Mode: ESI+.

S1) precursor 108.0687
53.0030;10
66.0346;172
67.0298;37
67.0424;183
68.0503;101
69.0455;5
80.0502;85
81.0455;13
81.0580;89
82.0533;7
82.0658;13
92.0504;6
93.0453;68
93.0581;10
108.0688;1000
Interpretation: Neutral losses: HCN to 81.0580. Small ions: 93.0453 C5H5N2+, 81.0455 C4H5N2+, 80.0502 C5H6N+, 68.0503 C4H6N+, 67.0298 C3H3N2+, 66.0346 C4H4N+. tR 0.1 min.

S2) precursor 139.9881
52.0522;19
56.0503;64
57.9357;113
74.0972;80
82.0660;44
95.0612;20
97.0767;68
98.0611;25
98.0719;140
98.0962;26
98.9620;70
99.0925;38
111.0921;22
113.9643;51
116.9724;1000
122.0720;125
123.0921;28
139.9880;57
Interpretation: Reads as nickel adduct ion (NiC4H6N2+). tR 0.1 min.

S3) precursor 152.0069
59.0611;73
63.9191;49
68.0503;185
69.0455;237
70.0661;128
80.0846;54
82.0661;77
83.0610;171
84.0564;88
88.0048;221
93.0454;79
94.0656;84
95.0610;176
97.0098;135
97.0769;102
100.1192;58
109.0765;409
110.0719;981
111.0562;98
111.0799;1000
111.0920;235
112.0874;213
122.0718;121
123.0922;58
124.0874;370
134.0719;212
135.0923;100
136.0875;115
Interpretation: No confident match or formula. tR 0.1 min.

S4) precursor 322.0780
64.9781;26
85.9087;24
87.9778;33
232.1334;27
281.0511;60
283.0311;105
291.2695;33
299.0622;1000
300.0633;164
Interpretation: Likely siloxane background ion. tR 0.3 min.

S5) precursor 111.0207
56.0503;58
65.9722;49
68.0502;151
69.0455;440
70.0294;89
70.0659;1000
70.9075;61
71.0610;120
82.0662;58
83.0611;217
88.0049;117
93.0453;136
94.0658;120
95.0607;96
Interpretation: Unassigned. tR 0.1 min.

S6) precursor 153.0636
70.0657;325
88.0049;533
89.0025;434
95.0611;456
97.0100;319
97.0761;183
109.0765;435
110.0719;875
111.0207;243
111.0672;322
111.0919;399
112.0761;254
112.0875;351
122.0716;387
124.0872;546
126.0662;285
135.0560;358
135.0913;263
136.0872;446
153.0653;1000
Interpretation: Small ions: 111.0672 C4H7N4+, 97.0761 C5H9N2+, 70.0657 C4H8N+. tR 0.3 min.

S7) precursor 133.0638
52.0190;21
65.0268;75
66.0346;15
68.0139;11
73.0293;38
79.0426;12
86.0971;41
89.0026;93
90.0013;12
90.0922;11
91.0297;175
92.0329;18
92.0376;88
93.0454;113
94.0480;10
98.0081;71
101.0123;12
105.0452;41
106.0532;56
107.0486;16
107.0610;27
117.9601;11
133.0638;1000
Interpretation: Neutral losses: HCN to 106.0532. Small ions: 105.0452 C6H5N2+, 93.0454 C5H5N2+, 91.0297 C5H3N2+, 66.0346 C4H4N+. tR 0.1 min.

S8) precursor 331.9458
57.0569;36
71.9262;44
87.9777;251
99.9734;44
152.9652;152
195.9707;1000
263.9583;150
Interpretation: Likely inorganic or metal-containing ion. tR 0.1 min.

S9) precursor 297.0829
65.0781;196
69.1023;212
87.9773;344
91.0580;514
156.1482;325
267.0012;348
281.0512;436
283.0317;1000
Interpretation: Reads as iron adduct ion (FeC10H25O4S+). tR 0.4 min.

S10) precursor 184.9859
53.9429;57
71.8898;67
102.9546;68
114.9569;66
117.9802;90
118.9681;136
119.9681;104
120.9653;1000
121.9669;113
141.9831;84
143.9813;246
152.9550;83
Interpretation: Likely inorganic or metal-containing ion. tR 0.1 min.

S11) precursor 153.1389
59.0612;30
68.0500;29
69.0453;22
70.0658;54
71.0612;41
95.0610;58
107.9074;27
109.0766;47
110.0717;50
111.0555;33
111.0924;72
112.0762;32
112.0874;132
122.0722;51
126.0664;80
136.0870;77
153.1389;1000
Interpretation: Ion formula probably C9H17N2+. tR 0.3 min.

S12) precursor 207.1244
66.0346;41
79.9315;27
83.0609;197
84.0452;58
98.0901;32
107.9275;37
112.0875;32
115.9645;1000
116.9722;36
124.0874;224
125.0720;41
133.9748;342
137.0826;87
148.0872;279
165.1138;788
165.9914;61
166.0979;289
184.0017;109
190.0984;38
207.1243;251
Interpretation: Composition C10H15N4O+; not identified further. tR 0.1 min.
Peak assignments: 207.1243 precursor; 166.0979 C8H12N3O+ loss of C2H3N; 165.1138 C8H13N4+ loss of C2H2O; 148.0872 C8H10N3+ loss of C2H5NO; 137.0826 C6H9N4+ loss of C4H6O; 125.0720 C6H9N2O+ loss of C4H6N2; 124.0874 C6H10N3+ loss of C4H5NO; 84.0452 C4H6NO+; 83.0609 C4H7N2+; 66.0346 C4H4N+

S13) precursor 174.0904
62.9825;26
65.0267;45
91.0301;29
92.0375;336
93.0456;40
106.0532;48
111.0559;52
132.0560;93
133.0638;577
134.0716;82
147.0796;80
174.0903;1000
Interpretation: Neutral losses: HCN to 147.0796. Small ions: 134.0716 C7H8N3+, 132.0560 C7H6N3+. tR 0.1 min.

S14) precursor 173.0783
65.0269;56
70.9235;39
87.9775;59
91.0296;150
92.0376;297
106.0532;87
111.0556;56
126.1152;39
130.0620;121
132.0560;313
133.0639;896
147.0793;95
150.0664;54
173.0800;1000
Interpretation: Small ions: 111.0556 C5H7N2O+, 91.0296 C5H3N2+. tR 0.1 min.

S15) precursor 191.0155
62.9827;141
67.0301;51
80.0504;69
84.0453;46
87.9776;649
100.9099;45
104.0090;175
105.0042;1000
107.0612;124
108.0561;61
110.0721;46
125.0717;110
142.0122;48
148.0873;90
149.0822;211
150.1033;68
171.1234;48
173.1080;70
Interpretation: Not annotated. tR 0.2 min.

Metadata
MS platform: Q Exactive
Sample metadata: method: C18 RP UHPLC, Q Exactive, positive mode; run type: blank
Dataset: Lab Serum Samples 11122019
Repository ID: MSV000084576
